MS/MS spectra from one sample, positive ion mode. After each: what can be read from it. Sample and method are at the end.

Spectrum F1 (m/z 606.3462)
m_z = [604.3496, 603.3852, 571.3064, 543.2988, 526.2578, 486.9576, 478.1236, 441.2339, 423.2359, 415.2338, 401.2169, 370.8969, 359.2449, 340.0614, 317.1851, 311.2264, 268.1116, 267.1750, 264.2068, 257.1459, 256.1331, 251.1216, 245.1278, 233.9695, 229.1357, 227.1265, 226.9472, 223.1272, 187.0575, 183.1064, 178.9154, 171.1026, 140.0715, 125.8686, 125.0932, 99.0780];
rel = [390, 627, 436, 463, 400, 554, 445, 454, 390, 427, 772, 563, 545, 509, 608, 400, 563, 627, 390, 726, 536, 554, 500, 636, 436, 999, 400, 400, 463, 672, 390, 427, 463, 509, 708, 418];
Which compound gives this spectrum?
Ion formula C29H52NO12+; adduct and structure open. A better scan would help confirm this. Some main peaks are unassigned, so the spectrum may be mixed. Observed at 5.2 min.

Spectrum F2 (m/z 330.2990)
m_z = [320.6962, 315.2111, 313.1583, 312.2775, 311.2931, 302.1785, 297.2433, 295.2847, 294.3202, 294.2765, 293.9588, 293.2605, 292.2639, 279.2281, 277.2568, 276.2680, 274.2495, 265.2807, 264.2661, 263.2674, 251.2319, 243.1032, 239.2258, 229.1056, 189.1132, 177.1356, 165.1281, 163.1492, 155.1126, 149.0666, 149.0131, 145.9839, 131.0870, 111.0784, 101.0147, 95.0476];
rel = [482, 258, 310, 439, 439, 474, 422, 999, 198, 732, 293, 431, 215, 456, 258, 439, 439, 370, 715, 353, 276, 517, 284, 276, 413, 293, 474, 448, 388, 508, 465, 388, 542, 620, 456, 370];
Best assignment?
Best ion formula, uncertain: C19H40NO3+. A better scan would help confirm this. Some main peaks are unassigned, so the spectrum may be mixed. Observed at 5.2 min.

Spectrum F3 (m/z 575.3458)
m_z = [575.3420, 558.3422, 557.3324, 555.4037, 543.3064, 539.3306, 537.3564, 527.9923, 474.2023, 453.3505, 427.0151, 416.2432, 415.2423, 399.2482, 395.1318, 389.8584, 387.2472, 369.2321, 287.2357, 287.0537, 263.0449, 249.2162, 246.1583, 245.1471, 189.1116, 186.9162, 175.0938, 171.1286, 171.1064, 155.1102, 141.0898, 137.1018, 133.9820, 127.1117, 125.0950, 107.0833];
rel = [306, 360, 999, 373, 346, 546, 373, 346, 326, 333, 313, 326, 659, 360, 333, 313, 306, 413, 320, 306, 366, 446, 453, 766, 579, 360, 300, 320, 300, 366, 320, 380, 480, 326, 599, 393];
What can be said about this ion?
Ion formula C29H51O11+; adduct and structure open. A better scan would help confirm this. Some main peaks are unassigned, so the spectrum may be mixed. Observed at 5.3 min.

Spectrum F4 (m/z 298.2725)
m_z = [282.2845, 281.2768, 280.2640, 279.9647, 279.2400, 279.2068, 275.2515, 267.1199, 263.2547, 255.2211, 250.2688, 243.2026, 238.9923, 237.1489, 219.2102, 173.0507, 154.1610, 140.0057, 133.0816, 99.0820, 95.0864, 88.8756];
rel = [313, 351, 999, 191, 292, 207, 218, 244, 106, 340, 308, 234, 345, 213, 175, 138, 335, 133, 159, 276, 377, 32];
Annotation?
Ion formula C18H36NO2+; adduct and structure open. Some main peaks are unassigned, so the spectrum may be mixed. Observed at 5.3 min.

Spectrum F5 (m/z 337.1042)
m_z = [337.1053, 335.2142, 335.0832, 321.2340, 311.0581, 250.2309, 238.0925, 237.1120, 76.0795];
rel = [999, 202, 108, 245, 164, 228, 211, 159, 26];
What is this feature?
Best ion formula, uncertain: C18H18NaO5+. This ion alone may not settle the call. Observed at 5.5 min.

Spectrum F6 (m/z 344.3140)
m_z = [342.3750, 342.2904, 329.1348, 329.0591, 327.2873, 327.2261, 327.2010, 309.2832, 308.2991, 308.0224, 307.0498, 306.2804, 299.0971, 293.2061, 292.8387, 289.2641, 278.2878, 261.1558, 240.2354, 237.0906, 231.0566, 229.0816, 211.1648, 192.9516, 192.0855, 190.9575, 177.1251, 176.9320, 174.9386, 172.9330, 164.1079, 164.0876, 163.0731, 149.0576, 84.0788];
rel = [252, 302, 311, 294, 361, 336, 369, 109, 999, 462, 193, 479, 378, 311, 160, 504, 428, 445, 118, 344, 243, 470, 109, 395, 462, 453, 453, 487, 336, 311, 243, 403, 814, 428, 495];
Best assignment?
Best ion formula, uncertain: C20H42NO3+. A better scan would help confirm this. Some main peaks are unassigned, so the spectrum may be mixed. Observed at 5.6 min.

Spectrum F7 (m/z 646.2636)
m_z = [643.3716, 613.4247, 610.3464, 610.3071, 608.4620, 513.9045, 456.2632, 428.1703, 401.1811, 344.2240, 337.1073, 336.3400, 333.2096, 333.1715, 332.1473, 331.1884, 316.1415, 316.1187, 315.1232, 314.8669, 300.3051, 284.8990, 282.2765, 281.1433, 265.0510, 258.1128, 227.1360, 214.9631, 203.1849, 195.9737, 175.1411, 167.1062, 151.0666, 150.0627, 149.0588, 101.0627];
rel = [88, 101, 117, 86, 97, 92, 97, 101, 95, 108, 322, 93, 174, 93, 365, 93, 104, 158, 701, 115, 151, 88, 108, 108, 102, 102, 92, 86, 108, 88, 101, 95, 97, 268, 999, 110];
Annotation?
[2M+NH4]+ of C18H18O5; best candidate, uncertain: Diethylene glycol dibenzoate, O=C(OCCOCCOC(=O)c1ccccc1)c1ccccc1. This ion alone may not settle the call. (p = 0.63). Observed at 5.7 min.
Assigned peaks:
m/z 428.1703 C23H26NO7+
m/z 401.1811 C19H29O9+
m/z 344.2240 C21H30NO3+
m/z 337.1073 C20H17O5+
m/z 332.1473 C18H22NO5+
m/z 331.1884 C20H27O4+
m/z 316.1415 C14H22NO7+
m/z 316.1187 C17H18NO5+
m/z 315.1232 C18H19O5+
m/z 265.0510 C16H9O4+
m/z 258.1128 C15H16NO3+
m/z 195.9737 C3H2NO9+
m/z 167.1062 C10H15O2+
m/z 149.0588 C9H9O2+

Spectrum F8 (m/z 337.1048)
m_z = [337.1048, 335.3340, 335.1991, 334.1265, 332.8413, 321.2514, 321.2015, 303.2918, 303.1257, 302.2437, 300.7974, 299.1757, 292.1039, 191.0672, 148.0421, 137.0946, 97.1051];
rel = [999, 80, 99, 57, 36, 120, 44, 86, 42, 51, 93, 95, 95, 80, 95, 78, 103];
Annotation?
Best ion formula, uncertain: C18H18NaO5+. This ion alone may not settle the call. Observed at 5.7 min.

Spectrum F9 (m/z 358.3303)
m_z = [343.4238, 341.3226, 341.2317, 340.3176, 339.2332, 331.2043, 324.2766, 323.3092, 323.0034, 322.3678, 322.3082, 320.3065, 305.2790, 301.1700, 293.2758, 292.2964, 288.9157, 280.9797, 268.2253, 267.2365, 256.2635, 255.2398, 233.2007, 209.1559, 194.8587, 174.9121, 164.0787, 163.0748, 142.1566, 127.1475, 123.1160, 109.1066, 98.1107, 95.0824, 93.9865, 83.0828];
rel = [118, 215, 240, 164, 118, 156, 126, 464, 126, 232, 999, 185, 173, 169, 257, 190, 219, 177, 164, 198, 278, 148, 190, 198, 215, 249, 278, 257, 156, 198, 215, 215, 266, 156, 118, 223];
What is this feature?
Best ion formula, uncertain: C21H44NO3+. Some main peaks are unassigned, so the spectrum may be mixed. Observed at 5.8 min.

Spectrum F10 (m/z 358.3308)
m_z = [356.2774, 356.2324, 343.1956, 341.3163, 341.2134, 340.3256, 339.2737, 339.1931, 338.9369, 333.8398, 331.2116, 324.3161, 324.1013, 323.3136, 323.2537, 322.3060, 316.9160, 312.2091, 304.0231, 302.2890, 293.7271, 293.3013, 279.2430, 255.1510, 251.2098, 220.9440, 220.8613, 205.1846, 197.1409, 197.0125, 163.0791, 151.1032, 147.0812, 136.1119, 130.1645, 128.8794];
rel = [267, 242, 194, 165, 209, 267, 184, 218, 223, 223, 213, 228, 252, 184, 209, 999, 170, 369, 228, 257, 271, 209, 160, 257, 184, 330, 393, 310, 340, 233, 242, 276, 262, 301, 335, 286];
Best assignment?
Best ion formula, uncertain: C21H44NO3+. Some main peaks are unassigned, so the spectrum may be mixed. Observed at 5.9 min.

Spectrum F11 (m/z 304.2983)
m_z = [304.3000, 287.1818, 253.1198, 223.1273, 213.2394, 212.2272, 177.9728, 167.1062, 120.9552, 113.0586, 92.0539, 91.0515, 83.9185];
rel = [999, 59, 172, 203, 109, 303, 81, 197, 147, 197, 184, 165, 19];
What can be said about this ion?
Ion formula C21H38N+; adduct and structure open. A better scan would help confirm this. Some main peaks are unassigned, so the spectrum may be mixed. Observed at 5.9 min.

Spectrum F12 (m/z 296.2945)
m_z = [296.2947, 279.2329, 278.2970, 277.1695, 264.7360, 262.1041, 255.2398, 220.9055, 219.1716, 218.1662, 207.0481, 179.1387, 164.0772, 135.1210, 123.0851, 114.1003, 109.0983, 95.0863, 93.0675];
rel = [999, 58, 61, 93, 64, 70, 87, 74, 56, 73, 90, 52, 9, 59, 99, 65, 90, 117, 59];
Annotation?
Best ion formula, uncertain: C19H38NO+. A better scan would help confirm this. Observed at 6.0 min.

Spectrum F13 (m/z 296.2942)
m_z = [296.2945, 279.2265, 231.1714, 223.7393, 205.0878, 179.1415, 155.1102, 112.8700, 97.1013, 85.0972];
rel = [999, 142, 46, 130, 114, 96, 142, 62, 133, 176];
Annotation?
Best ion formula, uncertain: C19H38NO+. A better scan would help confirm this. Observed at 6.0 min.

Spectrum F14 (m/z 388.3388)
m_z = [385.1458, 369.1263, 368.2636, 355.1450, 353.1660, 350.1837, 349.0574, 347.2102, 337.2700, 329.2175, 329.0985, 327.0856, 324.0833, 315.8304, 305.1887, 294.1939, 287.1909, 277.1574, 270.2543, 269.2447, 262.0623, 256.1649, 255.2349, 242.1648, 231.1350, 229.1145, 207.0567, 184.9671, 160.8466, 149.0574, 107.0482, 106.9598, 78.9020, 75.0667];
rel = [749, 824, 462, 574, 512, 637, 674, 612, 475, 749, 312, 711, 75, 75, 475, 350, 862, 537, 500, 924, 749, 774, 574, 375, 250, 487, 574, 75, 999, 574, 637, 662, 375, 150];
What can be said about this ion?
Best ion formula, uncertain: C22H46NO4+. A better scan would help confirm this. Some main peaks are unassigned, so the spectrum may be mixed. Observed at 6.0 min.

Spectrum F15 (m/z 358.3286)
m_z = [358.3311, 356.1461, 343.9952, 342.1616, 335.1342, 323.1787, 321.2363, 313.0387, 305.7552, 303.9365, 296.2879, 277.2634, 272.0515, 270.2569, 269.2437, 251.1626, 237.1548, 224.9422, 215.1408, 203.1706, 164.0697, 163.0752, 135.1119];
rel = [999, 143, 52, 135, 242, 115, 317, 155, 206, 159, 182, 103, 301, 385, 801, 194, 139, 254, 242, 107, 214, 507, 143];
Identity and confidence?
Best ion formula, uncertain: C21H44NO3+. A better scan would help confirm this. Some main peaks are unassigned, so the spectrum may be mixed. Observed at 6.0 min.

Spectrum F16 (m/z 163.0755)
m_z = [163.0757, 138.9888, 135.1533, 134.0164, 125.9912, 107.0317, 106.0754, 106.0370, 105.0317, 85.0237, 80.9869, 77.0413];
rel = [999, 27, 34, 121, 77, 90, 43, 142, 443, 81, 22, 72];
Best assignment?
Ion formula C10H11O2+; adduct and structure open. A better scan would help confirm this. Observed at 6.1 min.

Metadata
Organism or sample type: Homo sapiens
Acquired on: maXis
Time: week 9
Method: C18 positive ESI, maXis Q-TOF
Treatment: personal products resumed
Clinical group: healthy
Material: skin swab, Foot
Dataset: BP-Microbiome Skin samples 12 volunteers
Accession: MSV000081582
